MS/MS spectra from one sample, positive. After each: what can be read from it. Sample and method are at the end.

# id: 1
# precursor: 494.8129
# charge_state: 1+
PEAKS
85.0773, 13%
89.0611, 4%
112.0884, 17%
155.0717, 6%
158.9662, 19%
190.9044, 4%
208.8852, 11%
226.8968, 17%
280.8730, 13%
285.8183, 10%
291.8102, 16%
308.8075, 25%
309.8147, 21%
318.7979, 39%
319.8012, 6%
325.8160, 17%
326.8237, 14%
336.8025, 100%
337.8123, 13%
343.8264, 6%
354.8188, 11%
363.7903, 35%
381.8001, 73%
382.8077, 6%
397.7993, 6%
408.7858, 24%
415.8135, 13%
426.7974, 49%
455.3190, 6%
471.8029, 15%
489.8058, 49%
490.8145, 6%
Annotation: Likely inorganic or metal-containing ion. Estimated probability 0.80. It comes off at 579 s.

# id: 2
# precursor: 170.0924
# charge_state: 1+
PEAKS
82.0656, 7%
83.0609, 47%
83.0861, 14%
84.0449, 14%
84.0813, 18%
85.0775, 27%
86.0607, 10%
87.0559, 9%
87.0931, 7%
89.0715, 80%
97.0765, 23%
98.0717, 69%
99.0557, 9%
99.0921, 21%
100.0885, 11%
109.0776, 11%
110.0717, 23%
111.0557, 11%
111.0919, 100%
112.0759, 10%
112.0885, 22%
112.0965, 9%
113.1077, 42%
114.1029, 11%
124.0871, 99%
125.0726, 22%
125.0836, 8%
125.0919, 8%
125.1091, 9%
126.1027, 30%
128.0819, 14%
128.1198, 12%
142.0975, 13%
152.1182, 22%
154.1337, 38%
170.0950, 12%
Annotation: C7H12N3O2+; most likely C7H11N3O2 as [M+H]+. No structure assigned. Estimated probability 0.81. It comes off at 580 s.
Assigned peaks: 170.0950 = C7H12N3O2+ precursor | 142.0975 = C6H12N3O+ | 128.0819 = C5H10N3O+ | 126.1027 = C6H12N3+ | 124.0871 = C6H10N3+ | 114.1029 = C5H12N3+ | 112.0759 = C6H10NO+ | 111.0919 = C6H11N2+ | 111.0557 = C5H7N2O+ | 110.0717 = C5H8N3+ | 99.0921 = C5H11N2+ | 99.0557 = C4H7N2O+ | 98.0717 = C4H8N3+ | 97.0765 = C5H9N2+ | 89.0715 = C3H9N2O+ | 87.0559 = C3H7N2O+ | 86.0607 = C4H8NO+ | 85.0775 = C4H9N2+ | 84.0813 = C5H10N+ | 84.0449 = C4H6NO+ | 83.0861 = C6H11+ | 83.0609 = C4H7N2+ | 82.0656 = C5H8N+

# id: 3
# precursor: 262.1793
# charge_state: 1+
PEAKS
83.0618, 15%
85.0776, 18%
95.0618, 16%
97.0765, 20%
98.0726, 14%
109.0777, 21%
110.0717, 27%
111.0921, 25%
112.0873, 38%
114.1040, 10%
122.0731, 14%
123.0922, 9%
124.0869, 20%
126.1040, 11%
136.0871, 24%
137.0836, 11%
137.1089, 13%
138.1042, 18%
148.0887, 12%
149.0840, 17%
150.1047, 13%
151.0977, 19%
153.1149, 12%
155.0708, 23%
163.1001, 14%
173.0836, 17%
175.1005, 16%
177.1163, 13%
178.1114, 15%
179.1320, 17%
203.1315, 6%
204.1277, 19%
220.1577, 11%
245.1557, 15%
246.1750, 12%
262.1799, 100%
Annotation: Ion formula probably C16H24NO2+. This spectrum alone may not be enough to confirm it. It comes off at 577 s.

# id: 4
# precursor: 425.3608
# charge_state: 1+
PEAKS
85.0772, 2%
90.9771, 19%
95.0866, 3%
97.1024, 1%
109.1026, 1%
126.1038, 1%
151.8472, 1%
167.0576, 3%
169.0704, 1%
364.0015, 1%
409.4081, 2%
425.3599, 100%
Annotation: Small ions: 109.1026 C8H13+, 97.1024 C7H13+, 95.0866 C7H11+, 85.0772 C4H9N2+. No confident formula. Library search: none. It comes off at 577 s.

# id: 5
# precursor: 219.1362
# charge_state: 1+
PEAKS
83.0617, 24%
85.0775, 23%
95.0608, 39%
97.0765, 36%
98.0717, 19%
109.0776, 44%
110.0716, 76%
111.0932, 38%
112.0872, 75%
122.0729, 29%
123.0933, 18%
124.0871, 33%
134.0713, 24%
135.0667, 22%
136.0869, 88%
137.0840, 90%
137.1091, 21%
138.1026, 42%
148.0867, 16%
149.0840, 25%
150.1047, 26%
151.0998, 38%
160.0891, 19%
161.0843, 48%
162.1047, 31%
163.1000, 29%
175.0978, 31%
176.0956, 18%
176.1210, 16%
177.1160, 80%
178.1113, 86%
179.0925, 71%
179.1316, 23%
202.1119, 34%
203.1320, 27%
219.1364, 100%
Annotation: The ion at 110.0716 would be the monomer if this is a proton-bound dimer. Precursor loses NH3 to 202.1119. Small ions: 138.1026 C7H12N3+, 136.0869 C7H10N3+, 134.0713 C7H8N3+, 124.0871 C6H10N3+, 97.0765 C5H9N2+, 85.0775 C4H9N2+, 83.0617 C4H7N2+. No confident formula. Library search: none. It comes off at 578 s.

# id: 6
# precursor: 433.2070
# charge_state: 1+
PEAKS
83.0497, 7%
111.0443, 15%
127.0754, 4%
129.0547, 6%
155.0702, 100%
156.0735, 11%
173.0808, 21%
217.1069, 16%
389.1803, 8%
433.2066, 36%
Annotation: Tentatively 1,4,7,14,17,20-hexaoxacyclohexacosane-8,13,21,26-tetrone, O=C1CCCCC(=O)OCCOCCOC(=O)CCCCC(=O)OCCOCCO1 (C20H32O10, [M+H]+). Class: Carboxylic acids and derivatives. Estimated probability 0.67. It comes off at 576 s.
Assigned peaks: 433.2066 = C20H33O10+ precursor | 389.1803 = C18H29O9+ | 217.1069 = C10H17O5+ | 173.0808 = C8H13O4+ | 155.0702 = C8H11O3+ | 129.0547 = C6H9O3+ | 127.0754 = C7H11O2+ | 111.0443 = C6H7O2+ | 83.0497 = C5H7O+
Chance of each structure for C20H32O10 [M+H]+: 1,4,7,14,17,20-hexaoxacyclohexacosane-8,13,21,26-tetrone, O=C1CCCCC(=O)OCCOCCOC(=O)CCCCC(=O)OCCOCCO1 67% | other 33%

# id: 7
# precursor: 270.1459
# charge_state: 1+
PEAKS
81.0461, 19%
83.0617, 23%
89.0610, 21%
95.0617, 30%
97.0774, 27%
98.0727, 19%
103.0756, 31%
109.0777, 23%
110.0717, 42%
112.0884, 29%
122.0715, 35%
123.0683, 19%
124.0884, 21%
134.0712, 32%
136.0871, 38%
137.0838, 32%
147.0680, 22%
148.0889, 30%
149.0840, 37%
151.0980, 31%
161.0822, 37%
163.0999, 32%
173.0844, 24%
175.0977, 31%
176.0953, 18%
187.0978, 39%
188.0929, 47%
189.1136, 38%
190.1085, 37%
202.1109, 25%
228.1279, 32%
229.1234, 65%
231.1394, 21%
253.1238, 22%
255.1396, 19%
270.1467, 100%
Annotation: Precursor loses C6H10O4 to 124.0884. Small ions: 136.0871 C7H10N3+, 134.0712 C7H8N3+, 97.0774 C5H9N2+, 95.0617 C5H7N2+, 89.0610 C4H9O2+, 83.0617 C4H7N2+, 81.0461 C4H5N2+. No confident formula. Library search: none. It comes off at 583 s.

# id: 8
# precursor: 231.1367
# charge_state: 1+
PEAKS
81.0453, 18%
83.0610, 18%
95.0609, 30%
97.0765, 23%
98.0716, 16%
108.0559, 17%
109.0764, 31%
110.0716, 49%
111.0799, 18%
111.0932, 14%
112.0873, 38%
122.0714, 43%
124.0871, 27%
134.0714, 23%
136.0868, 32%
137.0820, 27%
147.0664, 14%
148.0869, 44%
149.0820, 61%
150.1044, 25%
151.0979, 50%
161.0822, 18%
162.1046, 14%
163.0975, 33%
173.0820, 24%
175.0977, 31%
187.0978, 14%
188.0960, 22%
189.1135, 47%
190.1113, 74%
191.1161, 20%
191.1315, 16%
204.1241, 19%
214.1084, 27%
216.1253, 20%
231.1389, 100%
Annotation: Small ions: 148.0869 C8H10N3+, 136.0868 C7H10N3+, 134.0714 C7H8N3+, 124.0871 C6H10N3+, 122.0714 C6H8N3+, 111.0932 C6H11N2+, 109.0764 C6H9N2+, 97.0765 C5H9N2+, 95.0609 C5H7N2+, 83.0610 C4H7N2+, 81.0453 C4H5N2+. No confident formula. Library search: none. It comes off at 583 s.

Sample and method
Organism or sample type: Homo sapiens
Instrument: Q Exactive
Study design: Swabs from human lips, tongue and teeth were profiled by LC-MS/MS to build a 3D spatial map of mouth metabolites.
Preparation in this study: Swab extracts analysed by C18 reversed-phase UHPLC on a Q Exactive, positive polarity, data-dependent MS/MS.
Method: C18 RP-UHPLC, Q Exactive, positive mode
Material: mouth swab
Study: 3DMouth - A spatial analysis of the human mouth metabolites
